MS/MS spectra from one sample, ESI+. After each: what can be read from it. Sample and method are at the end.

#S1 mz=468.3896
71.085 4
85.101 3
87.044 3
89.060 100
107.070 7 C4H11O3+
117.055 3
133.086 83
177.112 15
195.122 4
239.150 4
283.175 9 C12H27O7+
-> Likely formula C24H50O7 ([M+NH4]+, ion C24H54NO7+). It comes off at 19.1 min.
Possible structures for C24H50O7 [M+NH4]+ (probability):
Hexaethylene glycol monododecyl ether, CCCCCCCCCCCCOCCOCCOCCOCCOCCOCCO (0.38)
CCCCCCCCCCC(C)OCCOCCOCCOCCOCCOCCO (in silico) (0.05)
none of these (0.57)

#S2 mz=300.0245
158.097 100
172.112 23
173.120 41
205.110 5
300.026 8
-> Formula: undetermined. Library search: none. It comes off at 17.8 min.

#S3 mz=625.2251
69.069 2 C5H9+
104.873 1
126.983 1
149.024 7 C8H5O3+
163.038 2 C9H7O3+
165.089 1
167.033 3 C8H7O4+
217.086 10 C13H13O3+
218.090 1
235.095 2 C11H16NaO4+
253.107 10 C13H17O5+
257.078 2 C13H14NaO4+
283.080 2 C13H15O7+
305.064 9
306.067 1
321.170 17 C18H25O5+
322.173 3
351.145 5
352.148 2
373.127 8 C18H22NaO7+
374.126 2
428.500 1
445.280 1
509.180 4 C28H29O9+
539.152 26 C26H28NaO11+ (C5H10O lost)
540.156 7
543.855 1
625.226 100 C31H38NaO12+ precursor
-> Tentative composition C31H38NaO12+. It comes off at 18.6 min.

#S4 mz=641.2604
464.258 4
481.224 4
483.203 8 C28H27N4O4+
492.256 4
495.239 23 C30H31N4O3+
496.245 15
509.213 46
510.205 11 C33H26N4O2+•
510.261 7
519.239 12 C32H31N4O3+
520.247 15
521.213 12
522.222 5 C28H32N3O7+
525.212 14 C30H29N4O5+
526.214 5
537.249 4
539.227 5 C31H31N4O5+
542.252 3
554.253 100 C34H36NO6+ (CHN3O2 lost)
555.256 36
569.276 5 C33H37N4O5+ (C2O3 lost)
581.239 12 C33H33N4O6+ (C2H4O2 lost)
582.243 5
597.272 4
-> Likely formula C35H36N4O8 ([M+H]+, ion C35H37N4O8+). A better scan would help confirm this. It comes off at 18.6 min.

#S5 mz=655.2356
149.024 14 C8H5O3+
189.055 6 C11H9O3+
217.086 5 C13H13O3+
305.063 100 C13H14NaO7+
306.067 9
351.143 5 C18H23O7+
351.182 4
373.161 7 C19H26NaO6+
403.136 92 C19H24NaO8+
404.140 10
539.152 7 C26H28NaO11+
569.158 4
655.236 53 C32H40NaO13+ precursor
-> Tentative composition C32H40NaO13+. It comes off at 18.3 min.

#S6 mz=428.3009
57.070 7 C4H9+
71.085 32 C5H11+
85.101 24 C6H13+
87.044 100 C4H7O2+
89.059 5
93.069 5 C7H9+
103.039 64 C4H7O3+
105.069 5 C8H9+
107.085 4
109.064 6 C7H9O+
121.065 42 C8H9O+
121.101 5 C9H13+
131.069 4
133.065 27 C9H9O+
135.081 52 C9H11O+
139.075 4 C8H11O2+
147.080 8 C10H11O+
149.096 19 C10H13O+
153.091 27 C9H13O2+
159.081 12 C11H11O+
161.096 13 C11H13O+
165.091 27 C10H13O2+
177.091 9 C11H13O2+
179.107 17 C11H15O2+
183.101 5 C10H15O3+
221.117 14 C13H17O3+
247.204 5 C17H27O+
291.232 4 C19H31O2+
-> Tentatively 2-[2-[2-[2-(4-nonylphenoxy)ethoxy]ethoxy]ethoxy]acetic acid, CCCCCCCCCc1ccc(OCCOCCOCCOCC(=O)O)cc1 or a related isomer (C23H38O6, [M+NH4]+). It comes off at 19.5 min.
Possible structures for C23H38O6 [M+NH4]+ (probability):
2-[2-[2-[2-(4-nonylphenoxy)ethoxy]ethoxy]ethoxy]acetic acid, CCCCCCCCCc1ccc(OCCOCCOCCOCC(=O)O)cc1 (0.11)
CCC(C)CCC(CC)c1ccc(OCCOCCOCCOCC(=O)O)cc1 (0.08)
none of these (0.81)

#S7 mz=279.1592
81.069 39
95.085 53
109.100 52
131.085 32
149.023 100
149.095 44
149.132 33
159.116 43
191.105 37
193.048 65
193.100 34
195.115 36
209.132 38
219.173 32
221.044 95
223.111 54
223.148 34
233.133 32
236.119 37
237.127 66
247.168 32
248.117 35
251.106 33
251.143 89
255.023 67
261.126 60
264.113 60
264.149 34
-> Tentative composition C16H23O4+. It comes off at 19.3 min.

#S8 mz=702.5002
59.049 8 C3H7O+
73.065 100 C4H9O+
85.064 3
87.044 19 C4H7O2+
117.090 3
145.086 99 C7H13O3+
-> Tentative composition C34H72NO13+. It comes off at 18.4 min.

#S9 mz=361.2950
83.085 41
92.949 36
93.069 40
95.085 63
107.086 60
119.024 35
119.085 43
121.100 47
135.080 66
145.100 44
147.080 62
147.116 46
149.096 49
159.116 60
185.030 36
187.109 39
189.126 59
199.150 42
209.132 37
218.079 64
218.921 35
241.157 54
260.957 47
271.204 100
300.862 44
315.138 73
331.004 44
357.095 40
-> Tentative composition C20H41O5+. A better scan would help confirm this. It comes off at 18.0 min.

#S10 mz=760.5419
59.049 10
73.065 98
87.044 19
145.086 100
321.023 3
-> By mass alone: 145.086 C7H13O3+, 87.044 C4H7O2+, 73.065 C4H9O+, 59.049 C3H7O+. Formula: undetermined. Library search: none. It comes off at 18.9 min.

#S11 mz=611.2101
135.079 8 C9H11O+
149.022 8 C8H5O3+
167.033 5 C8H7O4+
253.106 10 C13H17O5+
321.171 15
359.109 5 C17H20NaO7+
383.195 7
525.135 18 C25H26NaO11+ (C5H10O lost)
553.205 35
611.210 100 C30H36NaO12+ precursor
-> Tentative composition C30H36NaO12+. It comes off at 17.5 min.

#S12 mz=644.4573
59.049 6 C3H7O+
73.065 94 C4H9O+
87.044 14 C4H7O2+
145.086 100 C7H13O3+
-> Likely formula C31H62O12 ([M+NH4]+, ion C31H66NO12+). It comes off at 17.8 min.

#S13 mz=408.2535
57.070 3
117.055 6 C5H9O3+
158.097 44 C11H12N+
173.120 17 C12H15N+•
175.112 10 C12H15O+
236.108 3
250.123 5 C17H16NO+
264.138 3
275.144 3
276.138 4 C19H18NO+
277.146 6
292.170 86 C20H22NO+
293.178 75 C20H23NO+•
294.181 5
296.129 3
306.186 4 C21H24NO+
318.222 18 C23H28N+ (C3H6O3 lost)
320.201 44 C22H26NO+ (C4H8O2 lost)
325.168 19
334.181 14
334.217 3
335.225 42 C23H29NO+•
336.160 6
336.230 5
348.233 7 C24H30NO+ (C2H4O2 lost)
352.191 100 C22H26NO3+ (C4H8 lost)
353.195 5
408.254 77 C26H34NO3+ precursor
-> Likely formula C26H33NO3 ([M+H]+, ion C26H34NO3+). It comes off at 18.7 min.

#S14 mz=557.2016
59.049 13 C3H7O+
69.070 13 C5H9+
97.064 6 C6H9O+
109.065 6 C7H9O+
117.055 43 C5H9O3+
135.080 9 C9H11O+
143.049 9 C10H7O+
149.024 72 C8H5O3+
163.039 100 C9H7O3+
171.043 11 C11H7O2+
185.019 6
187.041 6
189.055 60 C11H9O3+
193.049 9 C10H9O4+
207.065 15 C11H11O4+
217.086 26 C13H13O3+
249.112 17 C14H17O4+
283.082 21
359.848 6
363.187 6
385.127 19 C21H21O7+
386.780 6
415.139 61 C22H23O8+
441.153 18 C24H25O8+
451.663 6
498.148 8
499.148 7
512.244 9
-> Tentative composition C29H33O11+. It comes off at 18.4 min.

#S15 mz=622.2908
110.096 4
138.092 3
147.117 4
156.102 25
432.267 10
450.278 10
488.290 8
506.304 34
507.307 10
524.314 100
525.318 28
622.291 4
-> Mass differences fit H3PO4 to 524.314. By mass alone: 156.102 C8H14NO2+. Formula: undetermined. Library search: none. It comes off at 18.1 min.

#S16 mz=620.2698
117.055 64 C5H9O3+
149.024 100 C8H5O3+
163.038 28 C9H7O3+
217.085 52
321.167 36
415.137 23
-> Likely formula C31H38O12 ([M+NH4]+, ion C31H42NO12+). A better scan would help confirm this. It comes off at 18.6 min.

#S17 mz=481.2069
55.062 3
57.033 3
59.049 3
69.070 21 C5H9+
85.028 6 C4H5O2+
95.085 5 C7H11+
105.098 3
107.085 3
113.023 64 C5H5O3+
115.076 5 C6H11O2+
121.065 3
149.023 55 C8H5O3+
163.039 100 C9H7O3+
167.033 4
171.065 40 C8H11O4+
181.049 17 C9H9O4+
187.112 3
189.054 55 C11H9O3+
189.091 3
199.095 7 C10H15O4+
207.065 25 C11H11O4+
217.085 9 C13H13O3+
221.081 6 C12H13O4+
235.095 7 C13H15O4+
249.112 14 C14H17O4+
253.107 70 C13H17O5+
293.138 60 C16H21O5+
405.155 16 C21H25O8+ (C3H8O2 lost)
-> Likely formula C24H32O10 ([M+H]+, ion C24H33O10+). It comes off at 17.5 min.

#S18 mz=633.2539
59.049 14 C3H7O+
69.070 13 C5H9+
73.064 8 C4H9O+
117.055 60 C5H9O3+
149.023 100 C8H5O3+
163.039 59 C9H7O3+
167.033 4
171.116 4 C13H15+
189.055 23 C11H9O3+
193.050 9 C10H9O4+
207.065 21 C11H11O4+
217.086 29 C13H13O3+
235.096 12 C13H15O4+
249.110 7
253.106 4
283.082 18 C13H15O7+
293.137 4
351.143 6 C18H23O7+
383.110 9
385.126 7
401.118 7
415.139 41 C22H23O8+
427.136 6
441.155 10 C24H25O8+
499.155 4
-> Likely formula C32H40O13 ([M+H]+, ion C32H41O13+). It comes off at 18.4 min.

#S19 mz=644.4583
59.049 6 C3H7O+
73.065 98 C4H9O+
87.044 16 C4H7O2+
117.091 4 C6H13O2+
145.086 100 C7H13O3+
-> Likely formula C31H62O12 ([M+NH4]+, ion C31H66NO12+). It comes off at 17.8 min.

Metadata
Source given for the study: environmental samples
MS platform: Q Exactive
Preparation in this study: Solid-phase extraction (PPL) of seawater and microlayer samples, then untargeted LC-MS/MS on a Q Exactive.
Setting: seaspray mesocosm
Material: dissolved organic matter
Extract: solid-phase extraction (PPL)
Study: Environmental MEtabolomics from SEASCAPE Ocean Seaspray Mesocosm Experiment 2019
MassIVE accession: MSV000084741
